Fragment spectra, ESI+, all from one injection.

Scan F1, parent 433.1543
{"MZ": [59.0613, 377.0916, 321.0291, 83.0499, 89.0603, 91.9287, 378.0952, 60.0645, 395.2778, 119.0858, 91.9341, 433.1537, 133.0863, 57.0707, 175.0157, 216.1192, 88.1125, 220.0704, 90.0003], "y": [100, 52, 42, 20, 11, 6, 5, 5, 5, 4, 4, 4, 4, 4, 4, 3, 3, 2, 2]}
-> Precursor loses C4H8 to 377.0916. Low-mass fragments fit 89.0603 C4H9O2+, 59.0613 C2H7N2+. Candidate ion formulas, none certain: C20H25N4O5S+ (score 0.18, explains 78%); C28H21N2O3+ (score 0.11, explains 72%). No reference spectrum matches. RT 188 s.

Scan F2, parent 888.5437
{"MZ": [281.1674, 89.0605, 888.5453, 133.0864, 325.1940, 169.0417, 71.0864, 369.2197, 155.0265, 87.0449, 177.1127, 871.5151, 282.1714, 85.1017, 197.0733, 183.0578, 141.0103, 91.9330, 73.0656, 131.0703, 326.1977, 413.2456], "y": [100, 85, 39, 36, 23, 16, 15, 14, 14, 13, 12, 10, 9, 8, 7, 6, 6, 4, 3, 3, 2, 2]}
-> Low-mass fragments fit 89.0605 C4H9O2+, 87.0449 C4H7O2+, 85.1017 C6H13+, 71.0864 C5H11+. No confident formula. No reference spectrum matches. RT 194 s.

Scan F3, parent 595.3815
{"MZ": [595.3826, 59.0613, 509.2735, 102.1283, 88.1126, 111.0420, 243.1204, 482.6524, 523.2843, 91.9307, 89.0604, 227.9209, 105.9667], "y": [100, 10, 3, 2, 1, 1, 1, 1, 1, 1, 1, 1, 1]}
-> Best ion formula, uncertain: C31H56NaO9+. This ion alone may not settle the call. RT 196 s.

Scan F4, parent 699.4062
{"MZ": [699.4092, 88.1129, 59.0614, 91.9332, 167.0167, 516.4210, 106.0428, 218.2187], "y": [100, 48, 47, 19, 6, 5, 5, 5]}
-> Low-mass fragments fit 88.1129 C5H14N+, 59.0614 C2H7N2+. No confident formula. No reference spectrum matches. RT 191 s.

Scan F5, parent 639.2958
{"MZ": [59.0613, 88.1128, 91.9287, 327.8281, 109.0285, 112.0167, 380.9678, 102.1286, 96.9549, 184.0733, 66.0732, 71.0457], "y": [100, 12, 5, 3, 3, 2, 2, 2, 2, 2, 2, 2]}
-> Low-mass fragments fit 88.1128 C5H14N+, 59.0613 C2H7N2+. No confident formula. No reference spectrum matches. RT 189 s.

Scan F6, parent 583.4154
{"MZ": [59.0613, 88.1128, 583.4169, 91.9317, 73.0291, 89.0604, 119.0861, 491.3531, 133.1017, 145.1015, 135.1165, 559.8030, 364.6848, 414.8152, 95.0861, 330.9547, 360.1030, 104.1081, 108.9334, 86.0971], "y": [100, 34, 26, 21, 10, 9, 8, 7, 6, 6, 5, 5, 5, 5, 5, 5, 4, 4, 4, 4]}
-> Best ion formula, uncertain: C40H55O3+. Much of the strong signal is not assigned to this ion. RT 190 s.

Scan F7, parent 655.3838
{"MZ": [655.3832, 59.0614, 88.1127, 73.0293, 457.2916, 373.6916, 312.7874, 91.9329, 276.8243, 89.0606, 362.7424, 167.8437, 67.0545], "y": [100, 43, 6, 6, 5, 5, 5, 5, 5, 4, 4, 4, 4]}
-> Best ion formula, uncertain: C33H60KO10+. This ion alone may not settle the call. RT 195 s.

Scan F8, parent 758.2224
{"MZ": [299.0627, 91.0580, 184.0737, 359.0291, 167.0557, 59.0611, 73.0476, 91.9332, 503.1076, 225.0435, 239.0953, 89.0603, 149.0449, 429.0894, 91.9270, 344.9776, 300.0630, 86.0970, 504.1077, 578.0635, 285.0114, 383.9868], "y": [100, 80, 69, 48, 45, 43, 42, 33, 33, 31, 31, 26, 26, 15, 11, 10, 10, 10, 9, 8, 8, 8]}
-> Likely siloxane background ion. RT 188 s.

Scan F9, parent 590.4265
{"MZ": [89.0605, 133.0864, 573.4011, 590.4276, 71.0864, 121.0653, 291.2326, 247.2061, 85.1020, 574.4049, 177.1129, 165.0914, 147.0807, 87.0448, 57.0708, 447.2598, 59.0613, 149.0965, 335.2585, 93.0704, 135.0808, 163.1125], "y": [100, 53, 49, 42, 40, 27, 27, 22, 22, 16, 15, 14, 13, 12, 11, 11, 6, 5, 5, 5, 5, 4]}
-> Tentatively CCCCCCCCCc1ccc(OCCOCCOCCOCCOCCOCCOCCOCCO)cc1 or a related isomer (C31H56O9, [M+NH4]+). RT 195 s.
Chance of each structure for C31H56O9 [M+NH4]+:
- CCCCCCCCCc1ccc(OCCOCCOCCOCCOCCOCCOCCOCCO)cc1 0.30
- CCCCCCC(C)(C)c1ccc(OCCOCCOCCOCCOCCOCCOCCOCCO)cc1 0.15
- CCC(C)CCC(CC)c1ccc(OCCOCCOCCOCCOCCOCCOCCOCCO)cc1 0.03
- none of these 0.52
Annotated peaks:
- 590.4276 = C31H60NO9+ precursor
- 573.4011 = C31H57O9+
- 447.2598 = C22H39O9+
- 291.2326 = C19H31O2+
- 247.2061 = C17H27O+
- 165.0914 = C10H13O2+
- 163.1125 = C11H15O+
- 149.0965 = C10H13O+
- 147.0807 = C10H11O+
- 135.0808 = C9H11O+
- 121.0653 = C8H9O+
- 93.0704 = C7H9+
- 87.0448 = C4H7O2+
- 85.1020 = C6H13+
- 71.0864 = C5H11+
- 57.0708 = C4H9+

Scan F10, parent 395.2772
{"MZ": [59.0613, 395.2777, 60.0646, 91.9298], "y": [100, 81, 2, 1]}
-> Best ion formula, uncertain: C21H40NaO5+. This ion alone may not settle the call. Much of the strong signal is not assigned to this ion. RT 193 s.

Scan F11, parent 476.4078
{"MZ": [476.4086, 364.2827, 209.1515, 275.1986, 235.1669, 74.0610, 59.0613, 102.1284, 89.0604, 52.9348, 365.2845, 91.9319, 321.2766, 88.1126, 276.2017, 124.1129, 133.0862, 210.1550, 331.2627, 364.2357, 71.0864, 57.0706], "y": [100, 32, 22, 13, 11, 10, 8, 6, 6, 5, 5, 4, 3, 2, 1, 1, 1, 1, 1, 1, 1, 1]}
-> Low-mass fragments fit 102.1284 C6H16N+, 89.0604 C4H9O2+, 88.1126 C5H14N+, 74.0610 C3H8NO+, 59.0613 C2H7N2+. No confident formula. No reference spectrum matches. RT 196 s.

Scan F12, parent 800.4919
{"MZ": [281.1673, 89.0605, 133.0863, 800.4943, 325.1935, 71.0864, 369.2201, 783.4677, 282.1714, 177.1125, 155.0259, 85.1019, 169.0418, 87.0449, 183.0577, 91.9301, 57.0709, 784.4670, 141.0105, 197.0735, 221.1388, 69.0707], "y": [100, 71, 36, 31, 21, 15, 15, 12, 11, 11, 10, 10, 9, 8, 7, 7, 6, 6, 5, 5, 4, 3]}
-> Precursor loses NH3 to 783.4677. Low-mass fragments fit 89.0605 C4H9O2+, 87.0449 C4H7O2+, 85.1019 C6H13+, 71.0864 C5H11+, 57.0709 C4H9+. No confident formula. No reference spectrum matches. RT 196 s.

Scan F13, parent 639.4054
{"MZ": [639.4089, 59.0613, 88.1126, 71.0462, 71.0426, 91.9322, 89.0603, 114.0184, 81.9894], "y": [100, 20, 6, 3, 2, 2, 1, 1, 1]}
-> Best ion formula, uncertain: C33H60NaO10+. This ion alone may not settle the call. RT 192 s.

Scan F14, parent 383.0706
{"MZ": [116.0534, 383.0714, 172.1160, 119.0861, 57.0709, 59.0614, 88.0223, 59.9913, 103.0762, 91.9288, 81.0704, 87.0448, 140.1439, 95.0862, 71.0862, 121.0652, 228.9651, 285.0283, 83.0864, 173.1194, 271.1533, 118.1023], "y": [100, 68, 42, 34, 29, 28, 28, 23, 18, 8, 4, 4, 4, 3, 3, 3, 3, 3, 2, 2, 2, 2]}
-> Low-mass fragments fit 119.0861 C9H11+, 59.0614 C2H7N2+, 57.0709 C4H9+. No confident formula. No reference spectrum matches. RT 193 s.

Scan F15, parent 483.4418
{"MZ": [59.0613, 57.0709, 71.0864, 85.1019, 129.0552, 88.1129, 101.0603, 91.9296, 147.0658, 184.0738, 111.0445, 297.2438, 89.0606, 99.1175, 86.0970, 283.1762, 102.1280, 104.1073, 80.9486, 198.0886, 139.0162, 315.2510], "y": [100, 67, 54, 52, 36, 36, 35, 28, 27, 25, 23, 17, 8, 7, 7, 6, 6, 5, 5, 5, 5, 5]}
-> Ion C30H59O4+, likely [M+H]+ of C30H58O4; structure open. RT 188 s.
Chance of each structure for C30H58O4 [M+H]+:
- bis(10-methylundecyl) hexanedioate, CC(C)CCCCCCCCCOC(=O)CCCCC(=O)OCCCCCCCCCC(C)C 0.12
- didodecyl hexanedioate, CCCCCCCCCCCCOC(=O)CCCCC(=O)OCCCCCCCCCCCC 0.10
- bis(2-butyloctyl) hexanedioate, CCCCCCC(CCCC)COC(=O)CCCCC(=O)OCC(CCCC)CCCCCC 0.05
- bis(2-ethyldecyl) hexanedioate, CCCCCCCCC(CC)COC(=O)CCCCC(=O)OCC(CC)CCCCCCCC 0.03
- none of these 0.70
Annotated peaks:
- 297.2438 = C18H33O3+
- 147.0658 = C6H11O4+
- 129.0552 = C6H9O3+
- 111.0445 = C6H7O2+
- 101.0603 = C5H9O2+
- 99.1175 = C7H15+
- 85.1019 = C6H13+
- 71.0864 = C5H11+
- 57.0709 = C4H9+

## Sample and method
Organism: Homo sapiens
Acquired on: Q-Exactive
Preparation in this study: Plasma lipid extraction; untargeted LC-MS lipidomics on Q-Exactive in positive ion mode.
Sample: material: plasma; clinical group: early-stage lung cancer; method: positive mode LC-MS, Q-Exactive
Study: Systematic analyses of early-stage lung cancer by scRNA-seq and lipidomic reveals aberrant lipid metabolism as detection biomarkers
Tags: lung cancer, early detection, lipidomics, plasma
